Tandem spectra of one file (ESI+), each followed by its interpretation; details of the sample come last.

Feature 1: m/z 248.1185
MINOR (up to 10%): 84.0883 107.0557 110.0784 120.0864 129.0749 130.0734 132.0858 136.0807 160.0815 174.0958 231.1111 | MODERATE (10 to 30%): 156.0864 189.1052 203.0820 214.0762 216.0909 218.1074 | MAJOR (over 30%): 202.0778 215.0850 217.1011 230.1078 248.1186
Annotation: Precursor loses H2O to 230.1078, C2H6O to 202.0778. No formula scored well. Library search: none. Retention time: 2.6 min.

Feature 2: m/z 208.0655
MINOR (up to 10%): 92.0561 145.0536 148.0452 163.0638 | MODERATE (10 to 30%): 116.0555 134.0659 144.0504 | MAJOR (over 30%): 162.0607 [C6H12NO2S+]
Annotation: Best ion formula, uncertain: C7H14NO4S+. This ion alone may not settle the call. Retention time: 2.8 min.

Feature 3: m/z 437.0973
MINOR (up to 10%): 120.0867 158.1009 163.0635 190.0548 191.0743 208.0654 246.0116 256.0533 264.0222 283.0351 300.0420 365.0744 393.0694 411.0789 [C18H16N2NaO8+] 435.2762 | MODERATE (10 to 30%): 231.0503 282.0325 | MAJOR (over 30%): 162.0604 230.0469 [C12H8NO4+]
Annotation: Best ion formula, uncertain: C20H18N2NaO8+. Retention time: 2.8 min.

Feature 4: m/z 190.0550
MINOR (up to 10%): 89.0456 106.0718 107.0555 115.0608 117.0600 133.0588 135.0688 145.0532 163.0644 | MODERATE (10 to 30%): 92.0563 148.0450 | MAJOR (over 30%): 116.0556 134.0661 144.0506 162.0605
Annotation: Best ion formula, uncertain: C7H12NO3S+. A better scan would help confirm this. Retention time: 2.8 min.

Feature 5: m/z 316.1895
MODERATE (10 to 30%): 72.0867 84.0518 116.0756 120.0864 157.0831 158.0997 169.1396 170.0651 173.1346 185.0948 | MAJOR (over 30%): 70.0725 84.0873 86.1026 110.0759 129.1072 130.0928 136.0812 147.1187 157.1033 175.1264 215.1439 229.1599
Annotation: Small ions: 147.1187 C11H15+. No formula scored well. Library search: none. Retention time: 2.7 min.

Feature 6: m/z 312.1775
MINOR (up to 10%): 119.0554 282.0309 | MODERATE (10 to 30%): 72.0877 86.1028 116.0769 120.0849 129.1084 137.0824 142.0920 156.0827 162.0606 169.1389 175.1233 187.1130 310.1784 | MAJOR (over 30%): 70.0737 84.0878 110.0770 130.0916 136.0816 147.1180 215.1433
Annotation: Small ions: 156.0827 C11H10N+, 147.1180 C11H15+. No formula scored well. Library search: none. Retention time: 2.7 min.

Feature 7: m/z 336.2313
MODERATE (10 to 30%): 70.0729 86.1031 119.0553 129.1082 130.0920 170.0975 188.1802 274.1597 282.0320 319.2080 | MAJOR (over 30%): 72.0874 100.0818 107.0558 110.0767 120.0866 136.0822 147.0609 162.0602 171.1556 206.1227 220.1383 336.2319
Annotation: Best ion formula, uncertain: C18H30N3O3+. A better scan would help confirm this. Much of the strong signal is not assigned to this ion. Retention time: 2.9 min.

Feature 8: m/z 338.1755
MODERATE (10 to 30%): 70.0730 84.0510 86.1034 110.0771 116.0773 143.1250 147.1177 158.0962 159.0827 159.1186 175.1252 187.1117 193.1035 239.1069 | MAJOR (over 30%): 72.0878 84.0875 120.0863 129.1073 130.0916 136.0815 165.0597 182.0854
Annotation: Best ion formula, uncertain: C16H24N3O5+. Much of the strong signal is not assigned to this ion. Retention time: 2.7 min.

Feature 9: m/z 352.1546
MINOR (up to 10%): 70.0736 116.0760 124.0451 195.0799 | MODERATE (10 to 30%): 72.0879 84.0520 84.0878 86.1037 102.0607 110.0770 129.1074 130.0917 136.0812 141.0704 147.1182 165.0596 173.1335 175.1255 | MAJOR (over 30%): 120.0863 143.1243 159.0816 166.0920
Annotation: C16H22N3O6+; most likely C16H21N3O6 as [M+H]+. No structure assigned. Retention time: 2.7 min.

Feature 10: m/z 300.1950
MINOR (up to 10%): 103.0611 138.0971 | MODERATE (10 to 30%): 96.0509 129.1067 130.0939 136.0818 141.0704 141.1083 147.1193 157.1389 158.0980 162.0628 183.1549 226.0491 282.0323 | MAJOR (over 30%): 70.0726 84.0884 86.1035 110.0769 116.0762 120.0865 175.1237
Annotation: Best ion formula, uncertain: C14H26N3O4+. A better scan would help confirm this. Much of the strong signal is not assigned to this ion. Retention time: 2.9 min.

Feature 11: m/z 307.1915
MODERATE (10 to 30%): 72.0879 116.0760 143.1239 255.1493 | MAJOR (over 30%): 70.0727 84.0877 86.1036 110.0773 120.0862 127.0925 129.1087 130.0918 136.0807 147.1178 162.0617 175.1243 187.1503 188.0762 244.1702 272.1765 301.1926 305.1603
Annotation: Small ions: 147.1178 C11H15+. No formula scored well. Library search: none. Retention time: 2.9 min.

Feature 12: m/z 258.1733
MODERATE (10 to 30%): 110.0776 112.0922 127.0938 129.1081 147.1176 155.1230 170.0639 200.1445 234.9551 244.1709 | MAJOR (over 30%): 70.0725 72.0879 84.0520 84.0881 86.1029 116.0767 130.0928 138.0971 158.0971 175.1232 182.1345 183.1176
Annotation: No formula scored well. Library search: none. Retention time: 2.6 min.

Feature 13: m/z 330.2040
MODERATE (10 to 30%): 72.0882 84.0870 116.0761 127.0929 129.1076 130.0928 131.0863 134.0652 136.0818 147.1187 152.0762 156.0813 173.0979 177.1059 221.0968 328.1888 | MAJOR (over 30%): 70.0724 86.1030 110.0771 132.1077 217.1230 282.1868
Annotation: C15H28N3O5+; most likely C15H27N3O5 as [M+H]+. No structure assigned. Much of the strong signal is not assigned to this ion. Retention time: 2.7 min.

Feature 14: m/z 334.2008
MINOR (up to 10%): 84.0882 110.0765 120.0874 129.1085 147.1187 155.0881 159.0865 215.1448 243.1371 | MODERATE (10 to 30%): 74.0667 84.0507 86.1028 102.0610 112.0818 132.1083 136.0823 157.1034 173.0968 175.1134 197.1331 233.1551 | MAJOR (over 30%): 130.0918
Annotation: Small ions: 147.1187 C11H15+. No formula scored well. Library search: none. Retention time: 2.6 min.

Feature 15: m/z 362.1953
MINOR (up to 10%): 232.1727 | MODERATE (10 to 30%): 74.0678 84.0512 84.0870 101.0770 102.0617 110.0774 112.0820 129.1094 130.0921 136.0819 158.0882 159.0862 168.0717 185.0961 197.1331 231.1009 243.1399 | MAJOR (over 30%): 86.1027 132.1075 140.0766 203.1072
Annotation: Best ion formula, uncertain: C15H28N3O7+. A better scan would help confirm this. Much of the strong signal is not assigned to this ion. Retention time: 2.6 min.

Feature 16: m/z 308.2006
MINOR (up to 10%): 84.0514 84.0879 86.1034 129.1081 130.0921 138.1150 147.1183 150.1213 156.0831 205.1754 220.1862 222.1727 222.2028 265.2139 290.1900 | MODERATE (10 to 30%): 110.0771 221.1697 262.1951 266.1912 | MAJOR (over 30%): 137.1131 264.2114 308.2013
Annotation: Best ion formula, uncertain: C16H26N3O3+. A better scan would help confirm this. Retention time: 2.6 min.

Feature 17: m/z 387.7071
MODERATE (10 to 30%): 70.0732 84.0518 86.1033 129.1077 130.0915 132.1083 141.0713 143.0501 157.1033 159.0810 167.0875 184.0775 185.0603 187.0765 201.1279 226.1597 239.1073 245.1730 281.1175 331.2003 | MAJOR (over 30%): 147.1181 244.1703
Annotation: Small ions: 147.1181 C11H15+, 141.0713 C11H9+. No formula scored well. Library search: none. Retention time: 2.6 min.

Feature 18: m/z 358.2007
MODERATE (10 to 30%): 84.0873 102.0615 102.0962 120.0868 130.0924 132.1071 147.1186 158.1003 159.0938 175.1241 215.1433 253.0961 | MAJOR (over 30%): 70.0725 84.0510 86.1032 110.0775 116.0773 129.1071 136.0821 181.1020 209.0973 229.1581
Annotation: C16H28N3O6+; most likely C16H27N3O6 as [M+H]+. No structure assigned. Retention time: 2.7 min.

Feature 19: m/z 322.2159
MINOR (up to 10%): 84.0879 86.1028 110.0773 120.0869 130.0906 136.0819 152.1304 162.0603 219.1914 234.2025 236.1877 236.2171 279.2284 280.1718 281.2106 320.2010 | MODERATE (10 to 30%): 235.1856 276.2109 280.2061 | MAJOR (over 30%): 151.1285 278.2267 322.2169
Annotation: Precursor loses C2H2O to 280.2061, CO2 to 278.2267, CH2O2 to 276.2109, C3H2O3 to 236.2171. No formula scored well. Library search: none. Retention time: 2.9 min.

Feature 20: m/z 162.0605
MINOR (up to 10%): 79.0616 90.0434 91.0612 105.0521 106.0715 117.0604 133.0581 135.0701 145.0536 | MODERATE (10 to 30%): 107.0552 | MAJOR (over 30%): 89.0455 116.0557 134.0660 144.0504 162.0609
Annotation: Best ion formula, uncertain: C6H12NO2S+. A better scan would help confirm this. Retention time: 2.8 min.

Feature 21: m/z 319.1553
MINOR (up to 10%): 84.0886 86.1027 110.0774 114.0975 120.0874 132.0498 136.0813 150.0611 151.0668 151.1281 173.1345 187.0930 233.1443 278.2283 | MODERATE (10 to 30%): 159.1182 231.0815 278.1378 284.1187 319.1506 [C14H19N6O3+ (precursor)] | MAJOR (over 30%): 259.1233 277.1338 [C13H17N4O3+] 302.1288 [C14H16N5O3+]
Annotation: Best ion formula, uncertain: C14H19N6O3+. A better scan would help confirm this. Retention time: 2.9 min.

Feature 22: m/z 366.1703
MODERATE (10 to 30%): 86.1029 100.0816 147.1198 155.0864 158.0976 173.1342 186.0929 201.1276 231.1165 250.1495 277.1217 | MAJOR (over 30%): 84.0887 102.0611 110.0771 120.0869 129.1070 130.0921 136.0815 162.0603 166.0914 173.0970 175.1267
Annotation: Best ion formula, uncertain: C17H24N3O6+. A better scan would help confirm this. Much of the strong signal is not assigned to this ion. Retention time: 2.9 min.

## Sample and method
Organism or sample type: Mus musculus
MS platform: impact
Preparation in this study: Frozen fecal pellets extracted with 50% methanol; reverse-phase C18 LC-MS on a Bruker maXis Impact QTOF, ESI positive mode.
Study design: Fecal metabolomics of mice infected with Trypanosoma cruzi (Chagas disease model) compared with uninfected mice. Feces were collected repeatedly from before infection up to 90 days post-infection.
Treatment: uninfected control
Infection phase: post
Method: LC-MS C18 positive ESI, maXis Impact
Material: feces
Health: healthy
Extract: 50% methanol
Latitude and longitude as deposited: 32.84 N, 117.26 W
Time: day 10 post-infection
